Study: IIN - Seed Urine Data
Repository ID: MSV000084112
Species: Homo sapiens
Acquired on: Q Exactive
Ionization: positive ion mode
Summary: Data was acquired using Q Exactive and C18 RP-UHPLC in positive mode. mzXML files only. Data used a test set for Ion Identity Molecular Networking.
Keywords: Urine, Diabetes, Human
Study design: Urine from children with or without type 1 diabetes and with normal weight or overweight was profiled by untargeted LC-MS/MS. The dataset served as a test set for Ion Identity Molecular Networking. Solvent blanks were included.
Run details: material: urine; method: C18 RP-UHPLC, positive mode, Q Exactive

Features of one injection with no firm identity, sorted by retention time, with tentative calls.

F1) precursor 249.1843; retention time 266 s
{61.0401, 148}, {81.0700, 204} [C6H9+], {91.0541, 333} [C7H7+], {93.0697, 405} [C7H9+], {95.0855, 224} [C7H11+], {105.0698, 364} [C8H9+], {107.0856, 194} [C8H11+], {119.0856, 590} [C9H11+], {121.1011, 181} [C9H13+], {133.1010, 371} [C10H13+], {135.0805, 151} [C9H11O+], {135.1168, 220} [C10H15+], {147.0804, 244} [C10H11O+], {147.1166, 178} [C11H15+], {161.0961, 360} [C11H13O+], {165.0545, 921}, {179.1068, 175} [C11H15O2+], {189.1632, 471} [C14H21+], {203.1427, 159} [C14H19O+], {207.1016, 1000}, {231.1741, 241} [C16H23O+], {249.1852, 386} [C16H25O2+ precursor]
Composition C16H25O2+; not identified further. (p = 1.00)

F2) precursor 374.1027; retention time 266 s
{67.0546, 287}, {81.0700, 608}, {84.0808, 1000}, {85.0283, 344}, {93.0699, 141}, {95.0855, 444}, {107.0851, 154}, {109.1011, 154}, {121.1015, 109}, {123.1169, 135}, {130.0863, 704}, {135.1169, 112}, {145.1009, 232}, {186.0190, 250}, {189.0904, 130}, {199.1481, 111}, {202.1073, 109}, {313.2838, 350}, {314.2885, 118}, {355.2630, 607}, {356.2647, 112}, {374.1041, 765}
Fragments with one fitting formula: 145.1009 C11H13+, 135.1169 C10H15+, 130.0863 C6H12NO2+, 123.1169 C9H15+, 121.1015 C9H13+, 109.1011 C8H13+, 107.0851 C8H11+, 95.0855 C7H11+, 93.0699 C7H9+, 85.0283 C4H5O2+, 84.0808 C5H10N+, 81.0700 C6H9+, 67.0546 C5H7+. Possible markers: 84.0808 (lysine or pipecolate immonium). Candidate ion formulas, none certain: C22H16NO5+ 0.32.

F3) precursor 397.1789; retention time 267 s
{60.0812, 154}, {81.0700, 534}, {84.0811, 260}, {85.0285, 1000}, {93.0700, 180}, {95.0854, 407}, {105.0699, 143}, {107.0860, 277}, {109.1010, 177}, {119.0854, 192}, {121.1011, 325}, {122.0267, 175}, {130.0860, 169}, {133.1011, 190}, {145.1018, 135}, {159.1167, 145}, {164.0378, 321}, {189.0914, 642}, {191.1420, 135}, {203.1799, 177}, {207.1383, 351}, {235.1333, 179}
Candidate ion formulas, none certain: C19H29N2O5S+ 0.66. The first would be C19H28N2O5S as [M+H]+. Under C19H29N2O5S+: main product ions: 235.1333 C14H19O3+, 207.1383 C13H19O2+, 203.1799 C15H23+, 189.0914 C12H13O2+, 164.0378 C5H10NO3S+, 159.1167 C12H15+, 145.1018 C11H13+, 133.1011 C10H13+, 130.0860 C6H12NO2+, 122.0267 C3H8NO2S+, 121.1011 C9H13+, 119.0854 C9H11+, 109.1010 C8H13+, 107.0860 C8H11+, 105.0699 C8H9+, 95.0854 C7H11+, 93.0700 C7H9+, 85.0285 C4H5O2+, 84.0811 C5H10N+, 81.0700 C6H9+, 60.0812 C3H10N+.

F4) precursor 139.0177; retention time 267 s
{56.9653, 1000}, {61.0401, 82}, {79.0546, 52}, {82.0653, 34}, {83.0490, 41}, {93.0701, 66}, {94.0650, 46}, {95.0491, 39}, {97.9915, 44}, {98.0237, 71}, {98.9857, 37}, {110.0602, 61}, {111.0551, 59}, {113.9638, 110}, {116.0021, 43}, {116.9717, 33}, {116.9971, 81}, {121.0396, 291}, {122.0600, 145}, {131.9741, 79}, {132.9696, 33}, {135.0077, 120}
Unknown.

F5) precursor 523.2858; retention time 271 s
{67.0545, 126} [C5H7+], {69.0701, 126} [C5H9+], {70.0654, 143} [C4H8N+], {72.0810, 581} [C4H10N+], {81.0700, 232} [C6H9+], {95.0855, 199} [C7H11+], {98.0601, 213} [C5H8NO+], {109.1012, 197} [C8H13+], {121.1011, 190} [C9H13+], {123.1169, 144} [C9H15+], {135.1167, 175} [C10H15+], {143.0699, 118} [C7H11O3+], {151.0390, 553} [C8H7O3+], {196.1695, 500} [C12H22NO+], {205.1948, 219} [C15H25+], {208.1694, 272} [C13H22NO+], {233.1900, 208} [C16H25O+], {251.2001, 502} [C16H27O2+], {269.2106, 270} [C16H29O3+], {281.1054, 223} [C17H15NO3+•], {346.2012, 1000} [C20H28NO4+], {347.2048, 485}
Best ion formula, uncertain: C23H43N2O11+. This scan alone may not settle the call. (p = 0.73)

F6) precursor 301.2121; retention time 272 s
{61.0400, 153}, {67.0546, 79} [C5H7+], {69.0702, 77} [C5H9+], {71.0857, 83} [C5H11+], {81.0700, 131} [C6H9+], {83.0604, 157} [C4H7N2+], {84.0444, 232} [C4H6NO+], {85.0285, 313} [C4H5O2+], {93.0701, 69} [C7H9+], {95.0855, 156} [C7H11+], {107.0856, 70} [C8H11+], {109.1013, 79} [C8H13+], {112.0757, 81} [C6H10NO+], {119.0857, 77} [C9H11+], {129.0658, 395} [C5H9N2O2+], {130.0499, 1000} [C5H8NO3+], {133.1013, 88} [C10H13+], {147.0764, 265} [C5H11N2O3+], {161.1323, 135} [C12H17+], {169.0649, 80}, {172.1699, 119} [C10H22NO+], {215.0702, 63}
Tentatively Gln-C10:0, CCCCCCCCCC(=O)NC(CCC(N)=O)C(=O)O (C15H28N2O4, [M+H]+). Likely class: Carboxylic acids and derivatives. (p = 0.62).
Structure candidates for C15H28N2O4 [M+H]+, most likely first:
- Gln-C10:0, CCCCCCCCCC(=O)NC(CCC(N)=O)C(=O)O, p=62%
- 2-amino-5-(decanoylamino)-5-oxopentanoic acid, CCCCCCCCCC(=O)NC(=O)CCC(N)C(=O)O, p=4%
- none of these, p=34%

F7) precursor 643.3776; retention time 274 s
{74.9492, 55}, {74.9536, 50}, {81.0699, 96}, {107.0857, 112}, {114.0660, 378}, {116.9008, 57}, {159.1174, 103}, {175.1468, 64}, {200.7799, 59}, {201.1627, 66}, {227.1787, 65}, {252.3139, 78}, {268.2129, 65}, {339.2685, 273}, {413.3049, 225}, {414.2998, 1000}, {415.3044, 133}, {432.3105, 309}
Fragments with one fitting formula: 159.1174 C12H15+, 114.0660 C4H8N3O+, 107.0857 C8H11+, 81.0699 C6H9+.

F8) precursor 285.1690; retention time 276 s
{61.0400, 404}, {67.0545, 128} [C5H7+], {69.0702, 231} [C5H9+], {71.0494, 115} [C4H7O+], {81.0699, 267} [C6H9+], {85.0285, 708} [C4H5O2+], {91.0541, 107} [C7H7+], {93.0700, 202} [C7H9+], {95.0490, 106} [C6H7O+], {95.0853, 106} [C7H11+], {99.0439, 110} [C5H7O2+], {105.0702, 266} [C8H9+], {107.0854, 425} [C8H11+], {109.1013, 690} [C8H13+], {123.1166, 308} [C9H15+], {133.1013, 1000} [C10H13+], {135.1165, 87} [C10H15+], {151.1119, 929} [C10H15O+], {152.1147, 99}, {169.1222, 344} [C10H17O2+], {201.0556, 85}, {233.1553, 80}
Best ion formula, uncertain: C15H25O5+. (p = 0.59)
